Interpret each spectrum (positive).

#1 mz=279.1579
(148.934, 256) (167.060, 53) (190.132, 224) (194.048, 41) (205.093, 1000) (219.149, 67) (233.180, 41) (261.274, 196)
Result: Ion formula probably C16H23O4+. A better scan would help confirm this. Much of the strong signal is not assigned to this ion. Retention time: 3.6 min.

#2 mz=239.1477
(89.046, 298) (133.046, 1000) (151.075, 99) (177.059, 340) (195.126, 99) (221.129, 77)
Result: Composition C10H23O6+; not identified further. A better scan would help confirm this. Much of the strong signal is not assigned to this ion. Retention time: 2.9 min.

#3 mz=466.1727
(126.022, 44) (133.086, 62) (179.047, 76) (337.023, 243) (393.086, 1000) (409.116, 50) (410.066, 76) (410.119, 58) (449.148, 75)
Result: Ion formula probably C19H34NO8P2+. This ion alone may not settle the call. Estimated probability 0.67. Retention time: 2.9 min.
Peak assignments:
  449.148 C19H31O8P2+ (loss of NH3)
  409.116 C16H27O8P2+ (loss of C3H7N)
  393.086 C15H23O8P2+ (loss of C4H11N)
  337.023 C11H15O8P2+
  179.047 C6H12O4P+
  133.086 C6H13O3+

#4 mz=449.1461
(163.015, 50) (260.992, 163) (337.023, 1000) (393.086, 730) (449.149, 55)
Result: [M+H]+ of C19H30O8P2; best candidate, uncertain: CC(C)(C)c1ccc(OP2(=O)OCC3(COP(=O)(O)OC3)CO2)c(C(C)(C)C)c1. Estimated probability 0.52. Retention time: 2.8 min.
Candidates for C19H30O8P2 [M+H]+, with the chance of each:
  CC(C)(C)c1ccc(OP2(=O)OCC3(COP(=O)(O)OC3)CO2)c(C(C)(C)C)c1: 0.52
  other: 0.48
Peak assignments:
  449.149 C19H31O8P2+ (precursor)
  393.086 C15H23O8P2+ (loss of C4H8)
  337.023 C11H15O8P2+
  260.992 C5H11O8P2+
  163.015 C5H8O4P+

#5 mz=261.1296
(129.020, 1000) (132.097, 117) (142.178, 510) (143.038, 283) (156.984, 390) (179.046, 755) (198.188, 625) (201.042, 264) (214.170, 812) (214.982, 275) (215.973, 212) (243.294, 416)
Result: Ion formula probably C10H22NaO6+. This ion alone may not settle the call. Much of the strong signal is not assigned to this ion. Retention time: 3.3 min.

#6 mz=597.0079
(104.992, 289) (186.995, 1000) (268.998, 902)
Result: Likely salt cluster ion: C14H21O14Na8+. Estimated probability 0.94. Retention time: 3.3 min.

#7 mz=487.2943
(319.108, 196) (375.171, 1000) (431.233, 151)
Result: [M+H]+ of C29H43O4P; best candidate, uncertain: CC(C)(C)c1cc2c(c(C(C)(C)C)c1)OP(=O)(O)Oc1c(cc(C(C)(C)C)cc1C(C)(C)C)C2. Estimated probability 0.54. Retention time: 2.8 min.
Candidates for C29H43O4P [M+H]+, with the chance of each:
  CC(C)(C)c1cc2c(c(C(C)(C)C)c1)OP(=O)(O)Oc1c(cc(C(C)(C)C)cc1C(C)(C)C)C2: 0.54
  CC(C)(C)c1ccc2c(C(C)(C)C)c1Cc1c(C(C)(C)C)ccc(c1C(C)(C)C)OP(=O)(O)O2: 0.04
  COP1(=O)Oc2c(cc(C(C)(C)C)cc2C(C)(C)C)-c2cc(C(C)(C)C)cc(C(C)(C)C)c2O1: 0.04
  CC(C)(C)c1cc2c(c(C(C)(C)C)c1)Cc1c(cc(C(C)(C)C)cc1C(C)(C)C)OP(=O)(O)O2: 0.04
  other: 0.34
Peak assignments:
  431.233 C25H36O4P+ (loss of C4H8)
  375.171 C21H28O4P+
  319.108 C17H20O4P+

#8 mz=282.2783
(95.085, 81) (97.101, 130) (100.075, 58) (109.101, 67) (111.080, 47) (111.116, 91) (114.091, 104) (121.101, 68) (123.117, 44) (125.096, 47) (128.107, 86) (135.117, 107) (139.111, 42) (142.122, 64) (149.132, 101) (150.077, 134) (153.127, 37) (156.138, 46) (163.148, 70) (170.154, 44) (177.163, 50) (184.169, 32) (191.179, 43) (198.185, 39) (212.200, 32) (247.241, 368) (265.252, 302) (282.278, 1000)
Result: Tentatively the lipid FA 18:1 amide (C18H35NO, [M+H]+). Estimated probability 0.61. Retention time: 3.5 min.
Peak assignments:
  282.278 C18H36NO+ (precursor)
  265.252 C18H33O+ (loss of NH3)
  247.241 C18H31+ (loss of H2O + NH3)
  212.200 C13H26NO+ (loss of C5H10)
  198.185 C12H24NO+ (loss of C6H12)
  184.169 C11H22NO+ (loss of C7H14)
  170.154 C10H20NO+
  156.138 C9H18NO+
  153.127 C10H17O+
  149.132 C11H17+
  142.122 C8H16NO+
  139.111 C9H15O+
  135.117 C10H15+
  128.107 C7H14NO+
  125.096 C8H13O+
  123.117 C9H15+
  121.101 C9H13+
  114.091 C6H12NO+
  111.116 C8H15+
  111.080 C7H11O+
  109.101 C8H13+
  100.075 C5H10NO+
  97.101 C7H13+
  95.085 C7H11+

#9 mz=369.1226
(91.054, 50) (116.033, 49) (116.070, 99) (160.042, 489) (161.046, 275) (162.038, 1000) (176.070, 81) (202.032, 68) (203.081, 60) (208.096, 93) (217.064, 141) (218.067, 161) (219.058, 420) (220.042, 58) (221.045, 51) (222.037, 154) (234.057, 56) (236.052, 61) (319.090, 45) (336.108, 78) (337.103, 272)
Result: Low-mass fragments fit 116.070 C5H10NO2+, 91.054 C7H7+. Retention time: 2.9 min.

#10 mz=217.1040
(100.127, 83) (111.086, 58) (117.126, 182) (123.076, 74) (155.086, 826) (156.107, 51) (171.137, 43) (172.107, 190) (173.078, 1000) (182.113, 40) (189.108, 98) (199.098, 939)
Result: Ion formula probably C9H14N4NaO+. A better scan would help confirm this. Much of the strong signal is not assigned to this ion. Retention time: 3.5 min.

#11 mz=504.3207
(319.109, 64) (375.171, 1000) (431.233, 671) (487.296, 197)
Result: Ion formula probably C29H47NO4P+. Estimated probability 0.59. Retention time: 2.8 min.
Candidates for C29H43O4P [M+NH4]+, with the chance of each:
  CC(C)(C)c1cc2c(c(C(C)(C)C)c1)OP(=O)(O)Oc1c(cc(C(C)(C)C)cc1C(C)(C)C)C2: 0.47
  other: 0.53
Peak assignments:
  487.296 C29H44O4P+ (loss of NH3)
  431.233 C25H36O4P+ (loss of C4H11N)
  375.171 C21H28O4P+
  319.109 C17H20O4P+

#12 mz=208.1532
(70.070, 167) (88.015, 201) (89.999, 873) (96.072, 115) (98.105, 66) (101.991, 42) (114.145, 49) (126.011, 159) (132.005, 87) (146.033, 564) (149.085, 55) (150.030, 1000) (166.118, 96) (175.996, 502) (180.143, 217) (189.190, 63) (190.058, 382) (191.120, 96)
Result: Ion formula probably C9H22NO4+. A better scan would help confirm this. Much of the strong signal is not assigned to this ion. Retention time: 3.0 min.

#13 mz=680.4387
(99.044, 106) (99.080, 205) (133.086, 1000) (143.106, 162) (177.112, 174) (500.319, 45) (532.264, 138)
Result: Ion formula probably C30H66NO15+. Estimated probability 0.65. Retention time: 3.2 min.
Candidates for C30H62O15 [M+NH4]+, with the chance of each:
  OCCOCCOCCOCCOCCOCCOCCCCOCCOCCOCCOCCOCCOCCOCCO: 0.30
  other: 0.70
Peak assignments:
  177.112 C8H17O4+
  143.106 C8H15O2+
  133.086 C6H13O3+
  99.080 C6H11O+
  99.044 C5H7O2+

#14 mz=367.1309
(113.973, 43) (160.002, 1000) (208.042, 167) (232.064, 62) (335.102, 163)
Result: [M+H]+ of C17H22N2O5S; best candidate, uncertain: COC(=O)C(NC(=O)Cc1ccccc1)C1NC(C(=O)O)C(C)(C)S1. A better scan would help confirm this. Estimated probability 0.67. Retention time: 3.6 min.
Candidates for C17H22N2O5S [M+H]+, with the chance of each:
  COC(=O)C(NC(=O)Cc1ccccc1)C1NC(C(=O)O)C(C)(C)S1: 0.67
  other: 0.33
Peak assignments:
  208.042 C10H10NO2S+

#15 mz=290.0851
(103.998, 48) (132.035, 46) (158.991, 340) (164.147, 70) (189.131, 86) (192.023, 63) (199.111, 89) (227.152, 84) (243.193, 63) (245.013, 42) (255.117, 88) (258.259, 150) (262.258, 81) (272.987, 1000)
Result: Ion formula probably C10H13N5NaO4+. This ion alone may not settle the call. Much of the strong signal is not assigned to this ion. Retention time: 3.6 min.

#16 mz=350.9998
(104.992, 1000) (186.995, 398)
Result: Likely salt cluster ion: C8H12O8Na5+. Estimated probability 0.76. Retention time: 3.3 min.

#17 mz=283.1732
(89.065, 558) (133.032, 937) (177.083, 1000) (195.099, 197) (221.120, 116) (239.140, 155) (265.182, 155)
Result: Composition C12H27O7+; not identified further. A better scan would help confirm this. Much of the strong signal is not assigned to this ion. Retention time: 3.1 min.

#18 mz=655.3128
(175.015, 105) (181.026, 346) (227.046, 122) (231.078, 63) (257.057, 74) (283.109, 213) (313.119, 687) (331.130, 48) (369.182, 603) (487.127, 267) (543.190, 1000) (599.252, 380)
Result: Formula candidates: C40H44N2NaO5+ (98% of fragment height). Mass differences fit C4H8 to 599.252. Retention time: 3.1 min.

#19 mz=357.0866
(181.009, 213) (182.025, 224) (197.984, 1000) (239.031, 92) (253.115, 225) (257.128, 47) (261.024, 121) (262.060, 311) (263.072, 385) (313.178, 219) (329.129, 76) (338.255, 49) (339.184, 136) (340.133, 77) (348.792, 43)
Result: Composition C16H18N2NaO4S+; not identified further. A better scan would help confirm this. Retention time: 2.8 min.

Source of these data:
Organism: Homo sapiens
Instrument: LTQ Orbitrap Velos
Method: lipidomics, positive mode
Treatment: MERS-CoV delta35 mutant infection
Material: Calu-3 2B4 cells
Time: 3 hours
Study: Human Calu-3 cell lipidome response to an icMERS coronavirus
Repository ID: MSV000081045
